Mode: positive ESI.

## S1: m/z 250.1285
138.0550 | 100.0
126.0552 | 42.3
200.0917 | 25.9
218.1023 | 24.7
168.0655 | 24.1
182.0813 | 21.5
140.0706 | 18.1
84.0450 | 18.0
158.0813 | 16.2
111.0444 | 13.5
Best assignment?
Tentatively COC1OC(CO)C(OC)C(O)C1NC(C)=O or a related isomer (C10H19NO6, [M+H]+). Likely class: Organooxygen compounds. It comes off at 1.1 min.
Peak formulas, by exact mass: 84.0450 = C4H6NO+ | 111.0444 = C6H7O2+ | 126.0552 = C6H8NO2+ | 138.0550 = C7H8NO2+ | 140.0706 = C7H10NO2+ | 158.0813 = C7H12NO3+ | 168.0655 = C8H10NO3+ | 182.0813 = C9H12NO3+ | 200.0917 = C9H14NO4+ | 218.1023 = C9H16NO5+

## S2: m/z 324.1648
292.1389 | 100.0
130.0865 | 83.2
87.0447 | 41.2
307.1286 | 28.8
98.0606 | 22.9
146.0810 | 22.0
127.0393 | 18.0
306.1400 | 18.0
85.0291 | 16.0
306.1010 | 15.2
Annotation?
Tentative composition C13H26NO8+. It comes off at 1.3 min.
Peak formulas, by exact mass: 85.0291 = C4H5O2+ | 87.0447 = C4H7O2+ | 98.0606 = C5H8NO+ | 127.0393 = C6H7O3+ | 130.0865 = C6H12NO2+ | 146.0810 = C6H12NO3+ | 292.1389 = C12H22NO7+

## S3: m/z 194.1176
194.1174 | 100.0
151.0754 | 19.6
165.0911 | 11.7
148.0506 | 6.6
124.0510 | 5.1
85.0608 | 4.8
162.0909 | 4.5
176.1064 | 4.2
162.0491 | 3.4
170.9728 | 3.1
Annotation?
Composition C11H16NO2+; not identified further. This scan alone may not settle the call. It comes off at 1.1 min.
Peak formulas, by exact mass: 151.0754 = C9H11O2+ | 162.0909 = C10H12NO+ | 165.0911 = C10H13O2+ | 176.1064 = C11H14NO+ | 194.1174 = C11H16NO2+ (precursor)

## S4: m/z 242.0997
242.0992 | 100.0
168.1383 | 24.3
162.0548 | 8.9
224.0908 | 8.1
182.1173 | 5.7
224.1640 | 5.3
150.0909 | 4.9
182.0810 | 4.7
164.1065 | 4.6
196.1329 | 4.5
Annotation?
Tentative composition C9H17NNaO5+. It comes off at 1.2 min.

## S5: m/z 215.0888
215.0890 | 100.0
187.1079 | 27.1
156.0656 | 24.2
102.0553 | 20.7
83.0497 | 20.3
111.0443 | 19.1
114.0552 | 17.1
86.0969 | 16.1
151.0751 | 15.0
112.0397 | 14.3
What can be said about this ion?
Fragments with one fitting formula: 156.0656 C7H10NO3+. No formula scored well. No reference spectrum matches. It comes off at 1.3 min.

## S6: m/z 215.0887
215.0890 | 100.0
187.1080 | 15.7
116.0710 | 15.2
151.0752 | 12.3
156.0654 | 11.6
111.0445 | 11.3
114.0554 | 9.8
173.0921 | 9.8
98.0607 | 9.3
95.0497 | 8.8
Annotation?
Fragments with one fitting formula: 173.0921 C7H13N2O3+, 156.0654 C7H10NO3+. No formula scored well. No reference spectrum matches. It comes off at 1.1 min.

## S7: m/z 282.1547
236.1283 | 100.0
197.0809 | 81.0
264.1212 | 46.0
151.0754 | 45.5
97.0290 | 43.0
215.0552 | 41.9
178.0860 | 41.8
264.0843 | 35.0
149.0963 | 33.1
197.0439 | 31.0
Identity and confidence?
Tentative composition C11H24NO7+. This scan alone may not settle the call. It comes off at 1.3 min.
Peak formulas, by exact mass: 97.0290 = C5H5O2+ | 149.0963 = C10H13O+ | 151.0754 = C9H11O2+ | 178.0860 = C10H12NO2+ | 197.0809 = C10H13O4+

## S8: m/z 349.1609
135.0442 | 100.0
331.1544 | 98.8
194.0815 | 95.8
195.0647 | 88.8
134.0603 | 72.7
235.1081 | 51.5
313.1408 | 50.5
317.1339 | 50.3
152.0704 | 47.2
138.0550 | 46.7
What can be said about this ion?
Likely formula C14H24N2O8 ([M+H]+, ion C14H25N2O8+). It comes off at 1.1 min.
Peak formulas, by exact mass: 134.0603 = C8H8NO+ | 135.0442 = C8H7O2+ | 138.0550 = C7H8NO2+ | 152.0704 = C8H10NO2+ | 235.1081 = C12H15N2O3+ | 313.1408 = C14H21N2O6+

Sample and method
Source given for the study: environmental samples
Acquired on: Q Exactive
Preparation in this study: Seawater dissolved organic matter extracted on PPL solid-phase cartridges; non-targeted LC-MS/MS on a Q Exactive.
Extract: PPL solid-phase extraction
Material: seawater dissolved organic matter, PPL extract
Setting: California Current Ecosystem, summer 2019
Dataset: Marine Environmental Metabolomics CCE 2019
